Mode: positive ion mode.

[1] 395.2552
- above 50% of base peak: 209.1170 [C12H17O3+] 395.2579 [C26H35O3+ (precursor)]
- 15-50%: 95.0860 [C7H11+] 157.0646 [C11H9O+] 197.1171 [C11H17O3+] 311.1645 [C20H23O3+]
- 4-15%: 91.0548 [C7H7+] 117.0703 [C9H9+] 129.0699 [C10H9+] 137.0959 [C9H13O+] 143.0855 [C11H11+] 155.1068 [C9H15O2+] 241.1583 [C17H21O+] 279.1953 [C17H27O3+]
ID: Best ion formula, uncertain: C26H35O3+. Retention 7.6 min.

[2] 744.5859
- above 50% of base peak: 89.0602 [C4H9O2+] 133.0861 [C6H13O3+]
- 15-50%: 85.1017 [C6H13+]
- 4-15%: 83.0861 [C6H11+] 87.0444 [C4H7O2+] 97.1017 [C7H13+] 117.0915 [C6H13O2+] 131.0703 [C6H11O3+] 163.0392 [C9H7O3+] 177.1121 [C8H17O4+] 313.3097 [C20H41O2+] 353.3017 354.3058 727.5511
ID: Tentatively CCCCCCCCCCCCCCCCOCCOCCOCCOCCOCCOCCOCCOCCOCCOCCOCCO or a related isomer (C38H78O12, [M+NH4]+). Class: Organooxygen compounds. Retention 7.7 min.
Candidates for C38H78O12 [M+NH4]+, with the chance of each: 0.62 CCCCCCCCCCCCCCCCOCCOCCOCCOCCOCCOCCOCCOCCOCCOCCOCCO; 0.38 other

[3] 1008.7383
- above 50% of base peak: 89.0602 [C4H9O2+] 133.0860 [C6H13O3+]
- 15-50%: 85.1017 [C6H13+] 87.0446 [C4H7O2+] 259.2418 [C19H31+]
- 4-15%: 83.0860 [C6H11+] 97.1016 [C7H13+] 111.1172 [C8H15+] 117.0914 [C6H13O2+] 131.0705 [C6H11O3+] 135.1162 [C10H15+] 177.1120 [C8H17O4+] 257.2263 [C19H29+]
ID: Tentatively CCCCCCCCCCCCCCCCOCCOCCOCCOCCOCCOCCOCCOCCOCCOCCOCCOCCOCCOCCOCCOCCOCCO or a related isomer (C50H102O18, [M+NH4]+). Retention 7.6 min.
Candidates for C50H102O18 [M+NH4]+, with the chance of each: 0.55 CCCCCCCCCCCCCCCCOCCOCCOCCOCCOCCOCCOCCOCCOCCOCCOCCOCCOCCOCCOCCOCCOCCO; 0.45 other

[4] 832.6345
- above 50% of base peak: 89.0602 [C4H9O2+] 133.0859 [C6H13O3+]
- 15-50%: 85.1017 [C6H13+] 177.1119 [C8H17O4+]
- 4-15%: 83.0860 [C6H11+] 87.0446 [C4H7O2+] 97.1015 [C7H13+] 117.0912 [C6H13O2+] 131.0703 [C6H11O3+] 832.6368 [C42H90NO14+ (precursor)]
ID: Tentatively CCCCCCCCCCCCCCCCOCCOCCOCCOCCOCCOCCOCCOCCOCCOCCOCCOCCOCCO or a related isomer (C42H86O14, [M+NH4]+). Retention 7.7 min.

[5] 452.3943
- above 50% of base peak: 89.0602 133.0860
- 15-50%: 85.1018 [C6H13+] 149.0234 239.1487 [C10H23O6+] 435.3676 [C24H51O6+]
- 4-15%: 83.0862 [C6H11+] 97.1014 [C7H13+] 151.0962 [C6H15O4+] 177.1120 195.1224 [C8H19O5+] 285.2786
ID: Tentatively CCCCCCCCCCCCCCOCCOCCOCCOCCOCCO or a related isomer (C24H50O6, [M+NH4]+). Retention 7.3 min.
Candidates for C24H50O6 [M+NH4]+, with the chance of each: 0.32 CCCCCCCCCCCCCCOCCOCCOCCOCCOCCO; 0.68 other

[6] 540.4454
- above 50% of base peak: 89.0602 133.0860
- 15-50%: 85.1017 [C6H13+] 177.1121 523.4203 [C28H59O8+]
- 4-15%: 83.0861 [C6H11+] 97.1016 [C7H13+] 117.0913 [C6H13O2+] 221.1381 267.1496 285.2787 [C18H37O2+] 296.1275 327.2013 [C14H31O8+]
ID: Tentatively CCCCCCCCCCCCCCOCCOCCOCCOCCOCCOCCOCCO or a related isomer (C28H58O8, [M+NH4]+). Retention 7.3 min.
Candidates for C28H58O8 [M+NH4]+, with the chance of each: 0.52 CCCCCCCCCCCCCCOCCOCCOCCOCCOCCOCCOCCO; 0.48 other

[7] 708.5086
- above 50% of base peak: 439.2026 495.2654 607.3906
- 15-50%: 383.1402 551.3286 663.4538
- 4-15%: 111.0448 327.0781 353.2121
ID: Losses from the precursor: C2H7N to 663.4538. Fragments with one fitting formula: 111.0448 C6H7O2+. No formula scored well. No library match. Retention 7.2 min.

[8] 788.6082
- above 50% of base peak: 89.0602 [C4H9O2+]
- 15-50%: 85.1018 [C6H13+] 133.0859 [C6H13O3+] 177.1119 [C8H17O4+]
- 4-15%: 83.0866 [C6H11+] 87.0446 [C4H7O2+] 97.1016 [C7H13+] 111.1173 [C8H15+] 117.0912 [C6H13O2+] 313.3101 [C20H41O2+] 788.6040 [C40H86NO13+ (precursor)]
ID: Tentatively CCCCCCCCCCCCCCCCOCCOCCOCCOCCOCCOCCOCCOCCOCCOCCOCCOCCO or a related isomer (C40H82O13, [M+NH4]+). Retention 7.7 min.
Candidates for C40H82O13 [M+NH4]+, with the chance of each: 0.38 CCCCCCCCCCCCCCCCOCCOCCOCCOCCOCCOCCOCCOCCOCCOCCOCCOCCO; 0.05 CCCCCCCCC(CCCCCC)COCCOCCOCCOCCOCCOCCOCCOCCOCCOCCOCCOCCO; 0.04 CCCCCCCCCCCCC(CC)COCCOCCOCCOCCOCCOCCOCCOCCOCCOCCOCCOCCO; 0.53 other

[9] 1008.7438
- above 50% of base peak: 89.0602 [C4H9O2+]
- 15-50%: 87.0446 [C4H7O2+] 133.0860 [C6H13O3+] 259.2422 [C19H31+]
- 4-15%: 83.0859 [C6H11+] 85.1018 [C6H13+] 97.1015 [C7H13+] 117.0915 [C6H13O2+] 135.1167 [C10H15+] 149.1317 [C11H17+] 173.1320 [C13H17+] 177.1121 [C8H17O4+] 177.1635 [C13H21+] 257.2259 [C19H29+]
ID: Tentatively CCCCCCCCCCCCCCCCOCCOCCOCCOCCOCCOCCOCCOCCOCCOCCOCCOCCOCCOCCOCCOCCOCCO or a related isomer (C50H102O18, [M+NH4]+). Retention 7.6 min.
Candidates for C50H102O18 [M+NH4]+, with the chance of each: 0.53 CCCCCCCCCCCCCCCCOCCOCCOCCOCCOCCOCCOCCOCCOCCOCCOCCOCCOCCOCCOCCOCCOCCO; 0.47 other

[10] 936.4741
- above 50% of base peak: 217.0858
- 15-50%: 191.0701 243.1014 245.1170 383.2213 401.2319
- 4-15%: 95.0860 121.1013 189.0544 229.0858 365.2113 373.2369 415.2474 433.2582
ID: Fragments with one fitting formula: 121.1013 C9H13+, 95.0860 C7H11+. No formula scored well. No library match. Retention 7.2 min.

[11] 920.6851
- above 50% of base peak: 89.0602 [C4H9O2+]
- 15-50%: 85.1017 [C6H13+] 87.0446 [C4H7O2+] 133.0859 [C6H13O3+] 177.1123 [C8H17O4+]
- 4-15%: 97.1017 [C7H13+] 117.0912 [C6H13O2+] 131.0698 [C6H11O3+] 313.3101 [C20H41O2+]
ID: Tentatively CCCCCCCCCCCCCCCCOCCOCCOCCOCCOCCOCCOCCOCCOCCOCCOCCOCCOCCOCCOCCO or a related isomer (C46H94O16, [M+NH4]+). Retention 7.6 min.
Candidates for C46H94O16 [M+NH4]+, with the chance of each: 0.37 CCCCCCCCCCCCCCCCOCCOCCOCCOCCOCCOCCOCCOCCOCCOCCOCCOCCOCCOCCOCCO; 0.63 other

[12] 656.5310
- above 50% of base peak: 89.0602 133.0860
- 15-50%: 85.1017 [C6H13+] 177.1122
- 4-15%: 83.0862 [C6H11+] 87.0447 [C4H7O2+] 97.1016 [C7H13+] 111.1171 [C8H15+] 117.0914 [C6H13O2+] 313.3101 [C20H41O2+] 357.3355 [C22H45O3+] 415.2541 [C18H39O10+] 639.5001
ID: Tentatively CCCCCCCCCCCCCCCCOCCOCCOCCOCCOCCOCCOCCOCCOCCO or a related isomer (C34H70O10, [M+NH4]+). Retention 7.7 min.
Candidates for C34H70O10 [M+NH4]+, with the chance of each: 0.67 CCCCCCCCCCCCCCCCOCCOCCOCCOCCOCCOCCOCCOCCOCCO; 0.33 other

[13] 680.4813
- above 50% of base peak: 439.2029 [C26H32O4P+] 495.2656 [C30H40O4P+] 607.3907 [C38H56O4P+]
- 15-50%: 383.1407 [C22H24O4P+] 551.3281 [C34H48O4P+] 663.4534 [C42H64O4P+]
- 4-15%: 327.0784 [C18H16O4P+]
ID: Likely Tris(2,4-di-tert-butylphenyl)phosphate, CC(C)(C)c1ccc(OP(=O)(Oc2ccc(C(C)(C)C)cc2C(C)(C)C)Oc2ccc(C(C)(C)C)cc2C(C)(C)C)c(C(C)(C)C)c1 (C42H63O4P, [M+NH4]+). Class: Organic phosphoric acids and derivatives. Retention 7.2 min.
Candidates for C42H63O4P [M+NH4]+, with the chance of each: 0.75 Tris(2,4-di-tert-butylphenyl)phosphate, CC(C)(C)c1ccc(OP(=O)(Oc2ccc(C(C)(C)C)cc2C(C)(C)C)Oc2ccc(C(C)(C)C)cc2C(C)(C)C)c(C(C)(C)C)c1; 0.25 other

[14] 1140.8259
- above 50% of base peak: 89.0602 [C4H9O2+]
- 15-50%: 85.1017 [C6H13+] 87.0446 [C4H7O2+] 133.0859 [C6H13O3+] 309.2783 [C20H37O2+]
- 4-15%: 97.1016 [C7H13+] 117.0909 [C6H13O2+] 177.1119 [C8H17O4+]
ID: Tentatively Polyethylene glycol cetyl ether, CCCCCCCCCCCCCCCCOCCOCCOCCOCCOCCOCCOCCOCCOCCOCCOCCOCCOCCOCCOCCOCCOCCOCCOCCOCCO or a related isomer (C56H114O21, [M+NH4]+). Retention 7.5 min.
Candidates for C56H114O21 [M+NH4]+, with the chance of each: 0.37 Polyethylene glycol cetyl ether, CCCCCCCCCCCCCCCCOCCOCCOCCOCCOCCOCCOCCOCCOCCOCCOCCOCCOCCOCCOCCOCCOCCOCCOCCOCCO; 0.63 other

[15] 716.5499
- above 50% of base peak: 89.0602 [C4H9O2+] 133.0859 [C6H13O3+]
- 15-50%: 85.1018 [C6H13+] 177.1122 [C8H17O4+]
- 4-15%: 83.0859 [C6H11+] 87.0445 [C4H7O2+] 97.1014 [C7H13+] 115.0754 [C6H11O2+] 117.0910 [C6H13O2+] 149.0231 [C8H5O3+] 163.0387 [C9H7O3+] 325.2121 329.3058 [C20H41O3+] 716.5488 [C36H78NO12+ (precursor)]
ID: Tentatively CCCCCCCCCCCCCCOCCOCCOCCOCCOCCOCCOCCOCCOCCOCCOCCO or a related isomer (C36H74O12, [M+NH4]+). Retention 7.3 min.
Candidates for C36H74O12 [M+NH4]+, with the chance of each: 0.67 CCCCCCCCCCCCCCOCCOCCOCCOCCOCCOCCOCCOCCOCCOCCOCCO; 0.33 other

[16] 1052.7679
- above 50% of base peak: 89.0602 [C4H9O2+] 133.0858 [C6H13O3+] 537.3945 538.3983
- 15-50%: 85.1018 [C6H13+] 87.0446 [C4H7O2+] 309.2798 [C20H37O2+]
- 4-15%: 83.0861 [C6H11+] 97.1015 [C7H13+] 117.0912 [C6H13O2+] 130.0865 131.0706 [C6H11O3+] 161.1166 [C8H17O3+] 177.1119 [C8H17O4+]
ID: Tentatively CCCCCCCCCCCCCCCCOCCOCCOCCOCCOCCOCCOCCOCCOCCOCCOCCOCCOCCOCCOCCOCCOCCOCCO or a related isomer (C52H106O19, [M+NH4]+). This scan alone may not settle the call. Retention 7.6 min.
Candidates for C52H106O19 [M+NH4]+, with the chance of each: 0.62 CCCCCCCCCCCCCCCCOCCOCCOCCOCCOCCOCCOCCOCCOCCOCCOCCOCCOCCOCCOCCOCCOCCOCCO; 0.38 other

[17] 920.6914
- above 50% of base peak: 89.0602 [C4H9O2+]
- 15-50%: 85.1018 [C6H13+] 87.0447 [C4H7O2+] 117.0915 [C6H13O2+] 133.0861 [C6H13O3+]
- 4-15%: 97.1016 [C7H13+] 177.1116 [C8H17O4+] 309.2775 [C20H37O2+] 313.3094 [C20H41O2+]
ID: Tentatively CCCCCCCCCCCCCCCCOCCOCCOCCOCCOCCOCCOCCOCCOCCOCCOCCOCCOCCOCCOCCO or a related isomer (C46H94O16, [M+NH4]+). Class: Organooxygen compounds. Retention 7.6 min.
Candidates for C46H94O16 [M+NH4]+, with the chance of each: 0.37 CCCCCCCCCCCCCCCCOCCOCCOCCOCCOCCOCCOCCOCCOCCOCCOCCOCCOCCOCCOCCO; 0.63 other

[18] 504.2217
- above 50% of base peak: 139.0389 [C7H7O3+] 171.0652 [C8H11O4+]
- 15-50%: 89.0601 [C4H9O2+] 100.0399 [C4H6NO2+] 101.0602 [C5H9O2+] 111.0443 [C6H7O2+] 121.1013 [C9H13+] 144.0292 [C5H6NO4+] 151.0968 [C6H15O4+] 207.0651 [C11H11O4+] 222.1118 [C12H16NO3+] 244.1333 [C15H18NO2+] 272.1297 [C16H18NO3+] 428.1706 [C23H26NO7+]
ID: Best ion formula, uncertain: C26H34NO9+. Retention 7.5 min.
Candidates for C26H33NO9 [M+H]+, with the chance of each: 0.17 Antibiotic BU-2313 B, COC(=O)C1C(C)OC2(C)CC(=O)C3OC12OC(C(C)C=C(C)C=CC(O)=C1C(=O)CNC1=O)C3C; 0.15 COC(=O)C1C(C)OC2C(C)C(=O)C3OC21OC(C(C)C=C(C)C=CC(O)=C1C(=O)CNC1=O)C3C; 0.05 COC(=O)C(C)C1OC12CC(=O)C1OC2(C)OC(C(C)C=C(C)C=CC(=O)C2=C(O)NCC2=O)C1C; 0.63 other

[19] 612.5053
- above 50% of base peak: 89.0602 133.0860
- 15-50%: 85.1018 [C6H13+] 177.1122
- 4-15%: 83.0861 [C6H11+] 87.0445 [C4H7O2+] 97.1015 [C7H13+] 117.0913 [C6H13O2+] 313.3089 [C20H41O2+] 357.3364 371.2269 [C16H35O9+] 595.4780 [C32H67O9+]
ID: Tentatively CCCCCCCCCCCCCCCCOCCOCCOCCOCCOCCOCCOCCOCCO or a related isomer (C32H66O9, [M+NH4]+). Class: Organooxygen compounds. Retention 7.8 min.
Candidates for C32H66O9 [M+NH4]+, with the chance of each: 0.54 CCCCCCCCCCCCCCCCOCCOCCOCCOCCOCCOCCOCCOCCO; 0.46 other

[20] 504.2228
- above 50% of base peak: 139.0390 [C7H7O3+]
- 15-50%: 121.1014 [C9H13+] 144.0291 [C5H6NO4+] 151.0967 [C6H15O4+] 171.0653 [C8H11O4+] 222.1127 [C12H16NO3+] 244.1337 [C15H18NO2+] 321.2787
- 4-15%: 95.0860 [C7H11+] 101.0600 [C5H9O2+] 111.0445 [C6H7O2+] 204.1019 [C12H14NO2+] 272.1278 [C16H18NO3+] 428.1700 [C23H26NO7+]
ID: Best ion formula, uncertain: C26H34NO9+. Retention 7.7 min.
Candidates for C26H33NO9 [M+H]+, with the chance of each: 0.17 Antibiotic BU-2313 B, COC(=O)C1C(C)OC2(C)CC(=O)C3OC12OC(C(C)C=C(C)C=CC(O)=C1C(=O)CNC1=O)C3C; 0.15 COC(=O)C1C(C)OC2C(C)C(=O)C3OC21OC(C(C)C=C(C)C=CC(O)=C1C(=O)CNC1=O)C3C; 0.05 COC(=O)C(C)C1OC12CC(=O)C1OC2(C)OC(C(C)C=C(C)C=CC(=O)C2=C(O)NCC2=O)C1C; 0.63 other

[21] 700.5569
- above 50% of base peak: 89.0602 [C4H9O2+] 133.0860 [C6H13O3+]
- 15-50%: 85.1017 [C6H13+] 177.1123 [C8H17O4+]
- 4-15%: 83.0861 [C6H11+] 87.0446 [C4H7O2+] 97.1015 [C7H13+] 111.1175 [C8H15+] 117.0912 [C6H13O2+] 221.1396 [C10H21O5+] 309.2800 [C20H37O2+] 313.3088 [C20H41O2+] 683.5306 [C36H75O11+] 700.5547 [C36H78NO11+ (precursor)]
ID: Tentatively CCCCCCCCCCCCCCCCOCCOCCOCCOCCOCCOCCOCCOCCOCCOCCO or a related isomer (C36H74O11, [M+NH4]+). Class: Organooxygen compounds. Retention 7.7 min.
Candidates for C36H74O11 [M+NH4]+, with the chance of each: 0.50 CCCCCCCCCCCCCCCCOCCOCCOCCOCCOCCOCCOCCOCCOCCOCCO; 0.50 other

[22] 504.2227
- above 50% of base peak: 121.1012 [C9H13+] 139.0390 [C7H7O3+] 163.0388 [C9H7O3+] 171.0651 [C8H11O4+] 307.2626
- 15-50%: 81.0703 [C6H9+] 89.0602 [C4H9O2+] 95.0860 [C7H11+] 100.0399 [C4H6NO2+] 101.0602 [C5H9O2+] 144.0289 [C5H6NO4+] 151.0965 [C6H15O4+] 244.1337 [C15H18NO2+] 428.1689 [C23H26NO7+]
ID: Best ion formula, uncertain: C26H34NO9+. Retention 7.6 min.
Candidates for C26H33NO9 [M+H]+, with the chance of each: 0.16 Antibiotic BU-2313 B, COC(=O)C1C(C)OC2(C)CC(=O)C3OC12OC(C(C)C=C(C)C=CC(O)=C1C(=O)CNC1=O)C3C; 0.15 COC(=O)C1C(C)OC2C(C)C(=O)C3OC21OC(C(C)C=C(C)C=CC(O)=C1C(=O)CNC1=O)C3C; 0.05 COC(=O)C(C)C1OC12CC(=O)C1OC2(C)OC(C(C)C=C(C)C=CC(=O)C2=C(O)NCC2=O)C1C; 0.64 other

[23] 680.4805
- above 50% of base peak: 439.2029 [C26H32O4P+] 495.2656 [C30H40O4P+] 551.3286 [C34H48O4P+] 607.3908 [C38H56O4P+]
- 15-50%: 383.1403 [C22H24O4P+] 663.4531 [C42H64O4P+]
- 4-15%: 327.0772 [C18H16O4P+]
ID: Likely Tris(2,4-di-tert-butylphenyl)phosphate, CC(C)(C)c1ccc(OP(=O)(Oc2ccc(C(C)(C)C)cc2C(C)(C)C)Oc2ccc(C(C)(C)C)cc2C(C)(C)C)c(C(C)(C)C)c1 (C42H63O4P, [M+NH4]+). Retention 7.4 min.
Candidates for C42H63O4P [M+NH4]+, with the chance of each: 0.76 Tris(2,4-di-tert-butylphenyl)phosphate, CC(C)(C)c1ccc(OP(=O)(Oc2ccc(C(C)(C)C)cc2C(C)(C)C)Oc2ccc(C(C)(C)C)cc2C(C)(C)C)c(C(C)(C)C)c1; 0.24 other

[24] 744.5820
- above 50% of base peak: 89.0602 [C4H9O2+] 133.0859 [C6H13O3+]
- 15-50%: 85.1017 [C6H13+] 177.1122 [C8H17O4+]
- 4-15%: 83.0861 [C6H11+] 87.0446 [C4H7O2+] 97.1017 [C7H13+] 111.1171 [C8H15+] 117.0912 [C6H13O2+] 313.3101 [C20H41O2+] 727.5575 [C38H79O12+] 744.5872 [C38H82NO12+ (precursor)]
ID: Tentatively CCCCCCCCCCCCCCCCOCCOCCOCCOCCOCCOCCOCCOCCOCCOCCOCCO or a related isomer (C38H78O12, [M+NH4]+). Retention 7.7 min.
Candidates for C38H78O12 [M+NH4]+, with the chance of each: 0.63 CCCCCCCCCCCCCCCCOCCOCCOCCOCCOCCOCCOCCOCCOCCOCCOCCO; 0.37 other

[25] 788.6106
- above 50% of base peak: 89.0602 [C4H9O2+] 133.0860 [C6H13O3+]
- 15-50%: 85.1018 [C6H13+] 177.1118 [C8H17O4+]
- 4-15%: 87.0445 [C4H7O2+] 97.1016 [C7H13+] 117.0915 [C6H13O2+] 131.0702 [C6H11O3+] 313.3104 [C20H41O2+] 788.6075 [C40H86NO13+ (precursor)]
ID: Tentatively CCCCCCCCCCCCCCCCOCCOCCOCCOCCOCCOCCOCCOCCOCCOCCOCCOCCO or a related isomer (C40H82O13, [M+NH4]+). Class: Organooxygen compounds. Retention 7.7 min.
Candidates for C40H82O13 [M+NH4]+, with the chance of each: 0.38 CCCCCCCCCCCCCCCCOCCOCCOCCOCCOCCOCCOCCOCCOCCOCCOCCOCCO; 0.05 CCCCCCCCC(CCCCCC)COCCOCCOCCOCCOCCOCCOCCOCCOCCOCCOCCOCCO; 0.04 CCCCCCCCCCCCC(CC)COCCOCCOCCOCCOCCOCCOCCOCCOCCOCCOCCOCCO; 0.53 other

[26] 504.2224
- above 50% of base peak: 121.1012 [C9H13+] 139.0390 [C7H7O3+] 171.0653 [C8H11O4+]
- 15-50%: 101.0600 [C5H9O2+] 144.0291 [C5H6NO4+] 207.0645 [C11H11O4+] 222.1120 [C12H16NO3+] 244.1325 [C15H18NO2+] 290.1387 [C16H20NO4+] 428.1713 [C23H26NO7+]
- 4-15%: 100.0396 [C4H6NO2+] 111.0443 [C6H7O2+] 204.1024 [C12H14NO2+] 382.2778
ID: Ion C26H34NO9+, likely [M+H]+ of C26H33NO9; structure open. Retention 7.4 min.
Candidates for C26H33NO9 [M+H]+, with the chance of each: 0.17 Antibiotic BU-2313 B, COC(=O)C1C(C)OC2(C)CC(=O)C3OC12OC(C(C)C=C(C)C=CC(O)=C1C(=O)CNC1=O)C3C; 0.15 COC(=O)C1C(C)OC2C(C)C(=O)C3OC21OC(C(C)C=C(C)C=CC(O)=C1C(=O)CNC1=O)C3C; 0.05 COC(=O)C(C)C1OC12CC(=O)C1OC2(C)OC(C(C)C=C(C)C=CC(=O)C2=C(O)NCC2=O)C1C; 0.63 other

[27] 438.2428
- above 50% of base peak: 438.2424 [C30H32NO2+ (precursor)]
- 15-50%: 91.0547 [C7H7+] 420.2317 [C30H30NO+]
- 4-15%: 129.0699 [C10H9+] 148.0392 [C8H6NO2+] 167.0852 [C13H11+] 191.0852 [C15H11+] 231.1167 [C18H15+] 276.1017 [C18H14NO2+] 336.1377 [C24H18NO+] 352.1328 [C24H18NO2+] 360.1953 [C24H26NO2+]
- below 4%: 322.1227 [C23H16NO+] 335.1303 [C24H17NO+•]
ID: Ion C30H32NO2+, likely [M+H]+ of C30H31NO2; structure open. Retention 7.3 min.

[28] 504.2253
- above 50% of base peak: 121.1012 [C9H13+] 139.0390 [C7H7O3+] 171.0650 [C8H11O4+]
- 15-50%: 89.0602 [C4H9O2+] 95.0860 [C7H11+] 100.0398 [C4H6NO2+] 144.0288 [C5H6NO4+] 147.1169 [C11H15+] 151.0964 [C6H15O4+] 163.0389 [C9H7O3+] 244.1333 [C15H18NO2+] 307.2626 321.2789 395.3122
ID: Best ion formula, uncertain: C26H34NO9+. Retention 7.6 min.
Candidates for C26H33NO9 [M+H]+, with the chance of each: 0.16 Antibiotic BU-2313 B, COC(=O)C1C(C)OC2(C)CC(=O)C3OC12OC(C(C)C=C(C)C=CC(O)=C1C(=O)CNC1=O)C3C; 0.15 COC(=O)C1C(C)OC2C(C)C(=O)C3OC21OC(C(C)C=C(C)C=CC(O)=C1C(=O)CNC1=O)C3C; 0.05 COC(=O)C(C)C1OC12CC(=O)C1OC2(C)OC(C(C)C=C(C)C=CC(=O)C2=C(O)NCC2=O)C1C; 0.64 other

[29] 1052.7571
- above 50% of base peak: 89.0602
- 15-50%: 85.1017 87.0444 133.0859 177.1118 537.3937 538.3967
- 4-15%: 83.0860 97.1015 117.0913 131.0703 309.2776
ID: Fragments with one fitting formula: 117.0913 C6H13O2+, 97.1015 C7H13+, 89.0602 C4H9O2+, 87.0444 C4H7O2+, 85.1017 C6H13+, 83.0860 C6H11+. No formula scored well. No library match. Retention 7.5 min.

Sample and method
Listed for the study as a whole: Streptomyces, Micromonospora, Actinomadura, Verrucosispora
Mass spectrometer: Q Exactive
This injection: material: bacterial culture crude extract; extract: ethyl acetate; medium: medium A1; time: 7 days; strain: PTE-025; method: Q Exactive, C18, positive mode
Study: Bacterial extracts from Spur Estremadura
